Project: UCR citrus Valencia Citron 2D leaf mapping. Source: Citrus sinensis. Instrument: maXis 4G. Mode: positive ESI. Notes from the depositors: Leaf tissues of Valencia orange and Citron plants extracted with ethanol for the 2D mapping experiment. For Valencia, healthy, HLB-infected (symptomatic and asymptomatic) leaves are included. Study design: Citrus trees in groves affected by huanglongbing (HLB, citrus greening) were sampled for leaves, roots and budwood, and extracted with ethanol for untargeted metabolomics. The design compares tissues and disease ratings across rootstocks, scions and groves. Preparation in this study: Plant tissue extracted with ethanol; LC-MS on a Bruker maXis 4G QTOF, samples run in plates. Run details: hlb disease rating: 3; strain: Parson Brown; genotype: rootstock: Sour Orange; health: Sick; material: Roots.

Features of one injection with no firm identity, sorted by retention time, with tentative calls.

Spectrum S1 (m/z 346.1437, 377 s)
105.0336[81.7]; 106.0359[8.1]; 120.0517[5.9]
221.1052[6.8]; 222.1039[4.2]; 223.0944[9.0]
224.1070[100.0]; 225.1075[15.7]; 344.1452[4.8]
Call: Ion C22H20NO3+, likely [M+H]+ of C22H19NO3; structure open.
Chance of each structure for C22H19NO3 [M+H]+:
  (2-benzamido-1-phenylethyl) benzoate, O=C(NCC(OC(=O)c1ccccc1)c1ccccc1)c1ccccc1 (0.30)
  something else (0.70)
Peaks:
  105.0336 C7H5O+
  224.1070 C15H14NO+

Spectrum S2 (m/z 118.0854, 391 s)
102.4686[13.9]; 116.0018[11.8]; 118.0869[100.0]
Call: Best ion formula, uncertain: C5H12NO2+. A better scan would help confirm this.

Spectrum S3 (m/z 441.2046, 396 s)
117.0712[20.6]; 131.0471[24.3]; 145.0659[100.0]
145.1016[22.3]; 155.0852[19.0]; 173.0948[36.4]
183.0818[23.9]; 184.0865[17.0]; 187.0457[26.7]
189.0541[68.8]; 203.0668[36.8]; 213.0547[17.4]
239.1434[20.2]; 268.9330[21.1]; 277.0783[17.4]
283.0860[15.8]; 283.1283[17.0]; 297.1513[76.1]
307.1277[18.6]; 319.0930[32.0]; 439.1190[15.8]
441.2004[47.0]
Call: Low-mass fragments fit 145.1016 C11H13+. Tentative formulas, best first: C21H33N2O6S+ 0.08.

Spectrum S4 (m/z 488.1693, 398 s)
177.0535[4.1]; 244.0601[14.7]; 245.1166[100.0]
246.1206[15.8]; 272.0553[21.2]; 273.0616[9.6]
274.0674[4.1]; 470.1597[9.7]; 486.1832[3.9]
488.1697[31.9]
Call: Tentative formulas, best first: C20H30N3O9S+ 0.13.

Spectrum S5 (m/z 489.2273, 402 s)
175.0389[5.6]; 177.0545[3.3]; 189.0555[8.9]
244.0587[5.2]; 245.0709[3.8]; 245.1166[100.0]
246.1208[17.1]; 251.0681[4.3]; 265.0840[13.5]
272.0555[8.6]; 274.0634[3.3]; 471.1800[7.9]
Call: Best ion formula, uncertain: C30H33O6+.
Peaks:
  175.0389 C10H7O3+
  189.0555 C11H9O3+
  245.1166 C15H17O3+
  251.0681 C16H11O3+
  265.0840 C17H13O3+

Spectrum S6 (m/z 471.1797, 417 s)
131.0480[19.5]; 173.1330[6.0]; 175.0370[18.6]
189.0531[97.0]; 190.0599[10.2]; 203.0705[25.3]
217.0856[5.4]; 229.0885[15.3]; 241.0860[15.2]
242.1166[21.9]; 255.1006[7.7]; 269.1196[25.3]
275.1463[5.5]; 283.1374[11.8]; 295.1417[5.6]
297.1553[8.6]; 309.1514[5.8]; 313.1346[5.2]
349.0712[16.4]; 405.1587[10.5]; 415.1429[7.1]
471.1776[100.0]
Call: Ion C29H27O6+, likely [M+H]+ of C29H26O6; structure open.
Peaks:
  131.0480 C9H7O+
  173.1330 C13H17+
  189.0531 C11H9O3+
  203.0705 C12H11O3+
  217.0856 C13H13O3+
  241.0860 C15H13O3+
  255.1006 C16H15O3+
  349.0712 C20H13O6+
  471.1776 C29H27O6+ (precursor)

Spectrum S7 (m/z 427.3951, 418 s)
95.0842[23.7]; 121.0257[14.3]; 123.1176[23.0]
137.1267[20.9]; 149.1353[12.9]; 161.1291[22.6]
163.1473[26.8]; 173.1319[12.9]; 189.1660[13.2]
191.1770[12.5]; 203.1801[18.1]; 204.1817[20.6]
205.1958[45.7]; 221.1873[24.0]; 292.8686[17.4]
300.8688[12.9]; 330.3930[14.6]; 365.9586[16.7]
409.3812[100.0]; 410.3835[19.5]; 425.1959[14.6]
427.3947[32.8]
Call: Ion formula C30H51O+; adduct and structure open. Some main peaks are unassigned, so the spectrum may be mixed.

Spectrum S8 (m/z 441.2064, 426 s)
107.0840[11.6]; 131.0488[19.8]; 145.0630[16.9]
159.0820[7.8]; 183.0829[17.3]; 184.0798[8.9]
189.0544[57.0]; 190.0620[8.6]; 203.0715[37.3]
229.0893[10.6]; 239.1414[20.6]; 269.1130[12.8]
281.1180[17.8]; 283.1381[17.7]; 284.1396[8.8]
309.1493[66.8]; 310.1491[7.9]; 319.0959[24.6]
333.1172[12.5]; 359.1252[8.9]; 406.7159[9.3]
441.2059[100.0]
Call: Likely calcium adduct ion: CaC17H39NO7S+.

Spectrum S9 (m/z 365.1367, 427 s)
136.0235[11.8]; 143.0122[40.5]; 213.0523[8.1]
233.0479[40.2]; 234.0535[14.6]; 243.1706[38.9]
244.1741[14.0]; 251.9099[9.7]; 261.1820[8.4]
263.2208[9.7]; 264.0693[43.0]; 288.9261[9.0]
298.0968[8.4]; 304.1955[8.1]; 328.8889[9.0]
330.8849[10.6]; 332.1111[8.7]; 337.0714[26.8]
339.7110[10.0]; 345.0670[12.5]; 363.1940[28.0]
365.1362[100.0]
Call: Ion formula C20H22NaO5+; adduct and structure open. Another ion of the same compound would help confirm this. Some main peaks are unassigned, so the spectrum may be mixed.

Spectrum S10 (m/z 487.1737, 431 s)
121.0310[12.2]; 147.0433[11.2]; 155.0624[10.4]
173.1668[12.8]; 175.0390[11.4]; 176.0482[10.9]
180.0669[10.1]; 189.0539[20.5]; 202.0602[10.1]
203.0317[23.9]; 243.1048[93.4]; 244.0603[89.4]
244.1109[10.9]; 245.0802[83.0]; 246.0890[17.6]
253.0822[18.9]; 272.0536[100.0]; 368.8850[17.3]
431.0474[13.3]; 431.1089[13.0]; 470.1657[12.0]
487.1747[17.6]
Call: Best ion formula, uncertain: C29H27O7+. A better scan would help confirm this. Some main peaks are unassigned, so the spectrum may be mixed.

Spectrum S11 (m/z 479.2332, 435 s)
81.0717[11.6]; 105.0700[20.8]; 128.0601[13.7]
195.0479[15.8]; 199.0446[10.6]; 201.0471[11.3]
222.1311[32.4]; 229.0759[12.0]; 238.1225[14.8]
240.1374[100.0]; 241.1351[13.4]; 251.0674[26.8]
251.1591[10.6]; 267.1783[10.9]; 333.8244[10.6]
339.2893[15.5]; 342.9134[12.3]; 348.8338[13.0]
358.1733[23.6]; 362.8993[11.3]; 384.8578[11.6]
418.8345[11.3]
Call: Low-mass fragments fit 105.0700 C8H9+. Tentative formulas, best first: C20H42NaO7P2+ 0.16.

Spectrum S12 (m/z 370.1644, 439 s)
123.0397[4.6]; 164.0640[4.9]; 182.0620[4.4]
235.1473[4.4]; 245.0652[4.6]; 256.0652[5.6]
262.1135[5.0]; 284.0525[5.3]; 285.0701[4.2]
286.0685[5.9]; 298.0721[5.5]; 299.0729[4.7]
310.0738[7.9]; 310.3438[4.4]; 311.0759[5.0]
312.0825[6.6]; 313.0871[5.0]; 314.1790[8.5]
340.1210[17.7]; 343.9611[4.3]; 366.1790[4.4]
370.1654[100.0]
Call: Ion formula C21H24NO5+; adduct and structure open. A better scan would help confirm this.

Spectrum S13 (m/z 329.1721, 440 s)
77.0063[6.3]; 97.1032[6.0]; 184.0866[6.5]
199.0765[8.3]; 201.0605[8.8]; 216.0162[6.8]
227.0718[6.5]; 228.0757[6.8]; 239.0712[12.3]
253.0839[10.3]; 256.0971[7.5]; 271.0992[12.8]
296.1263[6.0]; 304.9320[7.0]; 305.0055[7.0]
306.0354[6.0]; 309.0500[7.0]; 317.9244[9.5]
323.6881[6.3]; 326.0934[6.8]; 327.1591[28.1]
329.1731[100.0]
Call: Best ion formula, uncertain: C18H26NaO4+. A better scan would help confirm this.

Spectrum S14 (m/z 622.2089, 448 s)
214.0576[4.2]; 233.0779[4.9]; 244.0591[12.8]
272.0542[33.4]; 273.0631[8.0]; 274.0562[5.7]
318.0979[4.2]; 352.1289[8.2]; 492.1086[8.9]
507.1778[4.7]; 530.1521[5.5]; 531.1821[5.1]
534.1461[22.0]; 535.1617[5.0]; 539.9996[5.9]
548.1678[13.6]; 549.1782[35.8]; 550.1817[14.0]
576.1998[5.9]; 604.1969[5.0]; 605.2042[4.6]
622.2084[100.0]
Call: Losses from the precursor: H2O to 604.1969, CH2O2 to 576.1998. Tentative formulas, best first: C36H32NO9+ 0.63. Top candidate: [M+H]+ of C36H31NO9. Under C36H32NO9+: assigned ions: 604.1969 C36H30NO8+, 576.1998 C35H30NO7+, 548.1678 C33H26NO7+, 531.1821 C34H27O6+, 507.1778 C32H27O6+, 492.1086 C29H18NO7+, 318.0979 C16H16NO6+, 272.0542 C14H10NO5+, 244.0591 C13H10NO4+.

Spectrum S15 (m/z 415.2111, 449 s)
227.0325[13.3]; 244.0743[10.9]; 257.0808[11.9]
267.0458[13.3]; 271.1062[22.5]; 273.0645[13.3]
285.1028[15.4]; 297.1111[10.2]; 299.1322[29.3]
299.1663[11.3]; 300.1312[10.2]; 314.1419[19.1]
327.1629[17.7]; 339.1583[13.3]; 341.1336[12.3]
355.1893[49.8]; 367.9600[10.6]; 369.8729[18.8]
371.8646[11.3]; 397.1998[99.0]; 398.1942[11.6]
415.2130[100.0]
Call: Best ion formula, uncertain: C24H31O6+.
